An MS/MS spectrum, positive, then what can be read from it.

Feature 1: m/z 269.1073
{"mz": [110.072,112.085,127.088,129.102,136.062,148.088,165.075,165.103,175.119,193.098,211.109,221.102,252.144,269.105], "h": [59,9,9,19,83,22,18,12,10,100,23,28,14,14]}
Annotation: Fragments with one fitting formula: 129.102 C6H13N2O+. RT 1.2 min.

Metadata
Species: Cutibacterium acnes
Instrument: maXis
Method: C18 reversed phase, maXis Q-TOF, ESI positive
Extract: methanol-water (4:1)
Medium: BHI with XAD16
Strain: KPA171202
Material: culture XAD16 extract
Setting: anaerobic
Treatment: monoculture
Data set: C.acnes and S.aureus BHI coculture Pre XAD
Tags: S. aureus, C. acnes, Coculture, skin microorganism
